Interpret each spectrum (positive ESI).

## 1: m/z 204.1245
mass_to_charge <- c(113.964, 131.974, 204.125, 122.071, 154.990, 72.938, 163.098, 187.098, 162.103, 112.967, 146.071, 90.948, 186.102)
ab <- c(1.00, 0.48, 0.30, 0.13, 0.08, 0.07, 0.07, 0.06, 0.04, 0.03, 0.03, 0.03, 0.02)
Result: Best ion formula, uncertain: C10H14N5+. The call may need more than this one scan. Much of the strong signal is not assigned to this ion. Retention 5.9 min.

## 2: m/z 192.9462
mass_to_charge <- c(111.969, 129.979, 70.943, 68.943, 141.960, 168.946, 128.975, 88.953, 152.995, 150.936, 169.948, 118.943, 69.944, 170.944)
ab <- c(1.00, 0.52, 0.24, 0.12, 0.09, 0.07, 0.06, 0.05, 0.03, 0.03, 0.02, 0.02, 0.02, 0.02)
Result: Likely inorganic or metal-containing ion. Confidence 0.80. Retention 6.2 min.

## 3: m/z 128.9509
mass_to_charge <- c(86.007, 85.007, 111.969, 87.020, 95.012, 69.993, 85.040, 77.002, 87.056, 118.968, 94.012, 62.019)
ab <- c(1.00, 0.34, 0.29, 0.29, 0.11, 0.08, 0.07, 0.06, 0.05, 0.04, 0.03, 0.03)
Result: No formula scored well. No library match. Retention 10.4 min.

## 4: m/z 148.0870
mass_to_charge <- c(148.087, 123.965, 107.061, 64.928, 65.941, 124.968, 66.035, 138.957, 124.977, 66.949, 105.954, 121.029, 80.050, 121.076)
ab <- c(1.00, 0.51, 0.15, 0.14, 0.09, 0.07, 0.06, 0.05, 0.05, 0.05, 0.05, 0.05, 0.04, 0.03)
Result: Best ion formula, uncertain: C8H10N3+. Retention 6.0 min.

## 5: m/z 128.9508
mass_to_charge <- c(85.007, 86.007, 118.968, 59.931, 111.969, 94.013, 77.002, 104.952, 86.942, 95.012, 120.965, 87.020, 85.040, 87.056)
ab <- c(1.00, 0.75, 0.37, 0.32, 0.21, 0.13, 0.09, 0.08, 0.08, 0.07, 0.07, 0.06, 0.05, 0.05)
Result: Likely inorganic or metal-containing ion. A better scan would help confirm this. Confidence 0.78. Retention 6.0 min.

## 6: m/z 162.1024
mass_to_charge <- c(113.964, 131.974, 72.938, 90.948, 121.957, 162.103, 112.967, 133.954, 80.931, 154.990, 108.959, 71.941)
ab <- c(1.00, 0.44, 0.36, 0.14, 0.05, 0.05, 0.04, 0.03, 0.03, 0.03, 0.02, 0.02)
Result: The ion is C9H12N3+. A better scan would help confirm this. Much of the strong signal is not assigned to this ion. Retention 6.0 min.

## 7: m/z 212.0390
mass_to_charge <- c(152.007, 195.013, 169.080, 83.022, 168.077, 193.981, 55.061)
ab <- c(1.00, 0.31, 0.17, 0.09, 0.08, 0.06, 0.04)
ann <- c("C3H3N3NaO3+", "C4H4N4NaO4+", NA, NA, NA, NA, NA)
Result: Likely formula C4H7N5O4 ([M+Na]+, ion C4H7N5NaO4+). Confidence 0.90. Retention 4.5 min.
Candidates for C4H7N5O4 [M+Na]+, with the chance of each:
tetrauret, NC(=O)NC(=O)NC(=O)NC(N)=O (11%)
something else (89%)

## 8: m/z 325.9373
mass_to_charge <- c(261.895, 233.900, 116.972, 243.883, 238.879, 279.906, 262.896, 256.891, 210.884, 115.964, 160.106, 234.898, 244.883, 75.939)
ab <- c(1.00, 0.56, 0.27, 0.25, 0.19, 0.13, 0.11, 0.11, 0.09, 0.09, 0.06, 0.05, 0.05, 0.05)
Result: Likely inorganic or metal-containing ion. Confidence 0.80. Retention 4.5 min.

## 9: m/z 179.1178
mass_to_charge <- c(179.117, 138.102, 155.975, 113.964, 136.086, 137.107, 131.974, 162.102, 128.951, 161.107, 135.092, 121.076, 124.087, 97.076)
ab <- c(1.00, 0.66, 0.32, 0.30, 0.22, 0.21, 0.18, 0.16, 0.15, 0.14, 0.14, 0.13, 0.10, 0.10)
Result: Best ion formula, uncertain: C10H15N2O+. The call may need more than this one scan. Retention 5.8 min.

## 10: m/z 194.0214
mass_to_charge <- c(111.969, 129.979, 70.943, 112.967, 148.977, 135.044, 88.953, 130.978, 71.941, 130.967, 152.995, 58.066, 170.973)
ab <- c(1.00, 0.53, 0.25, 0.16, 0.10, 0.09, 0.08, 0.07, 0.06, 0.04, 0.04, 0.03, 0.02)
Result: Likely inorganic or metal-containing ion. Confidence 0.80. Retention 6.3 min.

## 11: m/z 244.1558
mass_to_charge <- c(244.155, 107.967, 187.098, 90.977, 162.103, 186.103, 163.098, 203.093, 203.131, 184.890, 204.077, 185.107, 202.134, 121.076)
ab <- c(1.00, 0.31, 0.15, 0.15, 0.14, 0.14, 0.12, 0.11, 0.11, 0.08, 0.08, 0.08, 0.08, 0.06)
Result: Small ions: 163.098 C8H11N4+, 162.103 C9H12N3+, 121.076 C7H9N2+. No formula scored well. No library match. Retention 5.9 min.

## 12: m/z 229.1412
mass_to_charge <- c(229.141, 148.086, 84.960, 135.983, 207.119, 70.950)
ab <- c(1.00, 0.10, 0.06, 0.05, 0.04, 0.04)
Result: Best ion formula, uncertain: C10H22NaO4+. Retention 10.0 min.

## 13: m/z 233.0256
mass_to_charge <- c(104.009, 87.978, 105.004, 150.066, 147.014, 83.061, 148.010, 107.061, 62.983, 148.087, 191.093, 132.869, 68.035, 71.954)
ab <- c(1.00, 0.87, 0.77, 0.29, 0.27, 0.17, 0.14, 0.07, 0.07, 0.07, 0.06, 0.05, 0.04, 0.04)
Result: No formula scored well. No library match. Retention 5.6 min.

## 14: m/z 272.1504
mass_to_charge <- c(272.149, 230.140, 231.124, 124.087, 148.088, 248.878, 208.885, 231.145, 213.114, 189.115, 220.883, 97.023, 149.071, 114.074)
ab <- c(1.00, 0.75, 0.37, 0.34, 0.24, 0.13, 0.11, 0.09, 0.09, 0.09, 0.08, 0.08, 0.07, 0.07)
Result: Mass differences fit C2H2O to 230.140. Small ions: 148.088 C8H10N3+, 124.087 C6H10N3+. No formula scored well. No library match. Retention 6.0 min.

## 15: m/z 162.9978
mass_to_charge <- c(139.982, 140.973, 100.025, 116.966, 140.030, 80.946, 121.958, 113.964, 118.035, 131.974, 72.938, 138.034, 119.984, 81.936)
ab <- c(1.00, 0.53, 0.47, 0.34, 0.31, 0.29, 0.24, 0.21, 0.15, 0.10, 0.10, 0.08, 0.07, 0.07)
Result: Likely inorganic or metal-containing ion. Confidence 0.80. Retention 6.6 min.

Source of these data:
Acquired on: Q Exactive
This injection: method: C18 RP UHPLC, Q Exactive, positive mode; run type: blank
Data set: Lab Serum Samples 11122019
MassIVE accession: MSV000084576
